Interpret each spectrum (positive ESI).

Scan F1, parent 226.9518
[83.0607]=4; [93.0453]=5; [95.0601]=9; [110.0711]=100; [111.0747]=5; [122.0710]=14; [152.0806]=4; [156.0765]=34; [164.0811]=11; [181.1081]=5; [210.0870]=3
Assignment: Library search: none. Formula: undetermined. RT = 0.2 min

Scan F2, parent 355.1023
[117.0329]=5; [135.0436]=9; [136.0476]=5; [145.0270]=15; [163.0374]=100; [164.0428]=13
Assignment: Composition C16H19O9+; not identified further. This ion alone may not settle the call. RT = 3.1 min

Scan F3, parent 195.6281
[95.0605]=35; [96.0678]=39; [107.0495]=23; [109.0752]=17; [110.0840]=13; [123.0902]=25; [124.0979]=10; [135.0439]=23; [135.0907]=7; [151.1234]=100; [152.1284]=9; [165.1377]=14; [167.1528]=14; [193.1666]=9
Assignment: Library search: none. Formula: undetermined. RT = 3.2 min

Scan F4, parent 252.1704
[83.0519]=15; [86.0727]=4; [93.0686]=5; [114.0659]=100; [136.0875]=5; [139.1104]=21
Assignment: Best ion formula, uncertain: C13H22N3O2+. This ion alone may not settle the call. Confidence 0.82. RT = 4.1 min.
Assigned peaks: 136.0875: C7H10N3+; 114.0659: C4H8N3O+

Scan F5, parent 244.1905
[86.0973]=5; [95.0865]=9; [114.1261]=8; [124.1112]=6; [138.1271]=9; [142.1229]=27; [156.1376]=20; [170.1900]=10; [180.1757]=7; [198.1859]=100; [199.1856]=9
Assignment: Best ion formula, uncertain: C13H26NO3+. The call may need more than this one scan. RT = 4.2 min

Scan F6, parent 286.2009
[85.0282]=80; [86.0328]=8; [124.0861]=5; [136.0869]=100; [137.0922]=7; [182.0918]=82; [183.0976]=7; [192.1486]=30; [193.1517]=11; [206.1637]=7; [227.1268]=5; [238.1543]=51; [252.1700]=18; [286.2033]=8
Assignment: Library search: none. Formula: undetermined. By mass alone: 136.0869 C7H10N3+, 85.0282 C4H5O2+. RT = 4.5 min

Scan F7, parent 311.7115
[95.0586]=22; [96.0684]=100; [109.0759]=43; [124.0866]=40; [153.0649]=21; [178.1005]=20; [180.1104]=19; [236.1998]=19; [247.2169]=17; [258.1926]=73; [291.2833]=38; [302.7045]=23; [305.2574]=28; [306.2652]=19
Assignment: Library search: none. Formula: undetermined. By mass alone: 109.0759 C6H9N2+. RT = 5.8 min

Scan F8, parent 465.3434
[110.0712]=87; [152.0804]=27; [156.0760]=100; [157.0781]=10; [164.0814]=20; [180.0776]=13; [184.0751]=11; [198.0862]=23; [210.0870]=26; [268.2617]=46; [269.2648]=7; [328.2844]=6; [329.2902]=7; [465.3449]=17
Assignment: Tentatively CCCCCCCCCCCCCCCC(=O)NCCC(=O)NC(Cc1cnc[nH]1)C(=O)O or a related isomer (C25H44N4O4, [M+H]+). Confidence 0.50. RT = 6.2 min.
Assigned peaks: 465.3449: C25H45N4O4+ precursor; 329.2902: C17H37N4O2+; 328.2844: C19H38NO3+; 210.0870: C9H12N3O3+; 198.0862: C8H12N3O3+; 180.0776: C10H12O3+•; 164.0814: C8H10N3O+; 156.0760: C6H10N3O2+; 110.0712: C5H8N3+
Ranked candidates for C25H44N4O4 [M+H]+: CCCCCCCCCCCCCCCC(=O)NCCC(=O)NC(Cc1cnc[nH]1)C(=O)O, p=0.50; O=CCCCCCCCCCCCCCCCNCCC(=O)NC(Cc1cnc[nH]1)C(=O)O (in silico), p=0.03; none of these, p=0.47

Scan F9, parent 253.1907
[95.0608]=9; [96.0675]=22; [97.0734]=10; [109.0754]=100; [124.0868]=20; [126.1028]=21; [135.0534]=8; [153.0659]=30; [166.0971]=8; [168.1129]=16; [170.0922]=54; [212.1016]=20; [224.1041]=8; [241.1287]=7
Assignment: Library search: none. Formula: undetermined. By mass alone: 153.0659 C7H9N2O2+, 109.0754 C6H9N2+. RT = 6.4 min

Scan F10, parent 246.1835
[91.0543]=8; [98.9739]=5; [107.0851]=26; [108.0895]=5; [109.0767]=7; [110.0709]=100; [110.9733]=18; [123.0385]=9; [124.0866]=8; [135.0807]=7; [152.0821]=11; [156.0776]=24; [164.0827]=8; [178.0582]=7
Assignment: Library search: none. Formula: undetermined. By mass alone: 107.0851 C8H11+, 91.0543 C7H7+. RT = 6.4 min

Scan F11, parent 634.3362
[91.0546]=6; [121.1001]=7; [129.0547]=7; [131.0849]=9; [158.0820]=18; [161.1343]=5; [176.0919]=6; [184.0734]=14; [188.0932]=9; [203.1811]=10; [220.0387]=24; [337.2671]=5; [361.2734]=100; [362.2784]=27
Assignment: Best ion formula, uncertain: C30H53NO11P+. Confidence 0.54. RT = 6.7 min.
Assigned peaks: 361.2734: C23H37O3+; 176.0919: C7H14NO4+; 131.0849: C10H11+; 129.0547: C6H9O3+; 121.1001: C9H13+; 91.0546: C7H7+

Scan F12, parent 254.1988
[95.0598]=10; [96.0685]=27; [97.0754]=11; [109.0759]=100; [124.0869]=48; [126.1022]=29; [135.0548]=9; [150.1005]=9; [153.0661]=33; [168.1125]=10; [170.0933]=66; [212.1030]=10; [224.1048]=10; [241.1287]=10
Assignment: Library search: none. Formula: undetermined. By mass alone: 168.1125 C8H14N3O+, 126.1022 C6H12N3+, 124.0869 C6H10N3+, 109.0759 C6H9N2+, 97.0754 C5H9N2+, 95.0598 C5H7N2+. RT = 6.9 min

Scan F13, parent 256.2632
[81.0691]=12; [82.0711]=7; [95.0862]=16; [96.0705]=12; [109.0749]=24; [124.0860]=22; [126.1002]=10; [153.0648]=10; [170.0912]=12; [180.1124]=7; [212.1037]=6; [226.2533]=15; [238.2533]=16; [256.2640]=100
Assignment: Best ion formula, uncertain: C16H34NO+. The call may need more than this one scan. RT = 6.9 min

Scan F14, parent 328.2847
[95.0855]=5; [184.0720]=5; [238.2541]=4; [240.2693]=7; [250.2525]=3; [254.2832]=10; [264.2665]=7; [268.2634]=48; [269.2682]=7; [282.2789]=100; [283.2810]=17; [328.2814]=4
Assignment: Ion C19H38NO3+, likely [M+H]+ of C19H37NO3; structure open. Confidence 0.89. RT = 7.0 min.
Assigned peaks: 328.2814: C19H38NO3+ precursor; 282.2789: C18H36NO+; 268.2634: C17H34NO+; 254.2832: C17H36N+; 95.0855: C7H11+

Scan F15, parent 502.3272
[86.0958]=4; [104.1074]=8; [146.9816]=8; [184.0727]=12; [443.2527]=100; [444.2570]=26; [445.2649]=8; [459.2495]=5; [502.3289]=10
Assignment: Ion C24H50NNaO6P+, likely [M+Na]+ of C24H50NO6P; structure open. Confidence 0.98. RT = 7.3 min.
Assigned peaks: 502.3289: C24H50NNaO6P+ precursor; 443.2527: C21H41NaO6P+; 146.9816: C2H5NaO4P+; 104.1074: C5H14NO+; 86.0958: C5H12N+

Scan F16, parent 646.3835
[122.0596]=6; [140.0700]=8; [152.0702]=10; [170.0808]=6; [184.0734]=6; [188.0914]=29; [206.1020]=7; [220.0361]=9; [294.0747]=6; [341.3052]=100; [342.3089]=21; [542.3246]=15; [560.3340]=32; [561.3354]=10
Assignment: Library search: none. Formula: undetermined. By mass alone: 170.0808 C8H12NO3+, 152.0702 C8H10NO2+, 140.0700 C7H10NO2+, 122.0596 C7H8NO+. RT = 7.5 min

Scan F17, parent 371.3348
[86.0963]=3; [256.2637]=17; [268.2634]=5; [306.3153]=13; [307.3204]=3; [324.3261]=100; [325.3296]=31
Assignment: Best ion formula, uncertain: C22H44NO3+. What was isolated is the M+1 isotope of that ion. Confidence 0.56. RT = 7.5 min

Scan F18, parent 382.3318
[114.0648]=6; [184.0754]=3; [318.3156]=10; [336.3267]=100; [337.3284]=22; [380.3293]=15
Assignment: Composition C23H44NO3+; not identified further. RT = 7.5 min

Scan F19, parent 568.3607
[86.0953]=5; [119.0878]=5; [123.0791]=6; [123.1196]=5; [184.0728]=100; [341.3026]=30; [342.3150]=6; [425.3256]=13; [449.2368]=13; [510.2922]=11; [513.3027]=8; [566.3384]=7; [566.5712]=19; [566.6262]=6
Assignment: Best ion formula, uncertain: C27H55NO9P+. Confidence 0.64. RT = 7.8 min.
Assigned peaks: 425.3256: C25H45O5+; 342.3150: C24H40N+

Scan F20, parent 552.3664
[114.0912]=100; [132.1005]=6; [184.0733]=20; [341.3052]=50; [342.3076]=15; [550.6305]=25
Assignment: Tentatively CCCCCCCCCCCCCCCCCC(=O)OCC(O)COP(=O)(O)OCCNC(=O)CCC or a related isomer (C27H54NO8P, [M+H]+). Class: Glycerophospholipids. Confidence 0.64. RT = 7.9 min.
Assigned peaks: 341.3052: C21H41O3+; 114.0912: C6H12NO+
Ranked candidates for C27H54NO8P [M+H]+: CCCCCCCCCCCCCCCCCC(=O)OCC(O)COP(=O)(O)OCCNC(=O)CCC, p=0.64; none of these, p=0.36

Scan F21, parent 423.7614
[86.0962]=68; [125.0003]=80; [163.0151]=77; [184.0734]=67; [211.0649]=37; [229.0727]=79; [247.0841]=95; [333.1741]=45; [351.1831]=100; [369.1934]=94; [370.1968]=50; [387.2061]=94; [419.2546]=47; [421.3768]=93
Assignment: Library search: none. Formula: undetermined. By mass alone: 86.0962 C5H12N+. RT = 8.1 min

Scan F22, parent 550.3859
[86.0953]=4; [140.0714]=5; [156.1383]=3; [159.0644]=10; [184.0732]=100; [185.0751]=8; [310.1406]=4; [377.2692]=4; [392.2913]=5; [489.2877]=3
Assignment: Ion C28H57NO7P+, likely [M+H]+ of C28H56NO7P; structure open. Class: Glycerophospholipids. Confidence 0.91. RT = 8.2 min.
Assigned peaks: 392.2913: C20H43NO4P+; 159.0644: C7H11O4+; 86.0953: C5H12N+

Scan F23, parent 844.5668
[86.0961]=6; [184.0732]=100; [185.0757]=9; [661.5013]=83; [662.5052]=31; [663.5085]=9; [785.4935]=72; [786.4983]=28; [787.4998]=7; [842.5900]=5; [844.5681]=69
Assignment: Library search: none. Formula: undetermined. Losses from the precursor: C3H9N to 785.4935. By mass alone: 86.0961 C5H12N+. RT = 8.6 min

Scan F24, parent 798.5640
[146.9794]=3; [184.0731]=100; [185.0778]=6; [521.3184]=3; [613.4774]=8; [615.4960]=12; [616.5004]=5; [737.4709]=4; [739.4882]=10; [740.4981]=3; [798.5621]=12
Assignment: Best ion formula, uncertain: C44H81NO9P+. The call may need more than this one scan. Confidence 0.52. RT = 10.6 min.
Assigned peaks: 798.5621: C44H81NO9P+ precursor; 739.4882: C41H72O9P+; 615.4960: C39H67O5+; 613.4774: C32H70O8P+

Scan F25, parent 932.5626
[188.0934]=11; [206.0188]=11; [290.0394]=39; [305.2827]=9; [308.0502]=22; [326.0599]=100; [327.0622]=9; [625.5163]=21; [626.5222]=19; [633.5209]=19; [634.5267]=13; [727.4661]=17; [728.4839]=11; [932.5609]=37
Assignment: Tentatively CCC=CCC=CCC=CCC=CCC=CCC=CCCC(=O)OC(COC=CCCCCCCCCCCCCCC)COP(=O)(O)OCCNCC1(O)OCC(O)C(O)C1O or a related isomer (C49H84NO12P, [M+Na]+). This ion alone may not settle the call. Confidence 0.53. RT = 10.6 min.
Assigned peaks: 932.5609: C49H84NNaO12P+ precursor; 634.5267: C37H74NNaO3P+; 626.5222: C35H74NNaO4P+; 308.0502: C8H16NNaO8P+; 305.2827: C21H37O+; 290.0394: C8H14NNaO7P+; 206.0188: C4H10NNaO5P+

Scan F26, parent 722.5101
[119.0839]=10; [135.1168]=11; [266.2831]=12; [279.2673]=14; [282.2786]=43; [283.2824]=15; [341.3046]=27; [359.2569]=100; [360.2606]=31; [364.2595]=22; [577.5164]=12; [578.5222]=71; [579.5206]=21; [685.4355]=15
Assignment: Best ion formula, uncertain: C41H73NO7P+. Class: Glycerophospholipids. Confidence 0.76. RT = 13.1 min.
Assigned peaks: 577.5164: C37H69O4+; 364.2595: C18H39NO4P+; 359.2569: C23H35O3+; 341.3046: C21H41O3+; 282.2786: C18H36NO+; 279.2673: C19H35O+; 266.2831: C18H36N+; 135.1168: C10H15+

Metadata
Source given for the study: food metagenome
Acquired on: maXis
Preparation in this study: Ethanol extraction; C18 reversed-phase UPLC with Bruker maXis Impact QTOF mass spectrometry.
Material: food
Extract: ethanol
Method: C18 RP-UPLC, Bruker maXis Impact QTOF
Title: ONR - Human Diet - QTOF
MassIVE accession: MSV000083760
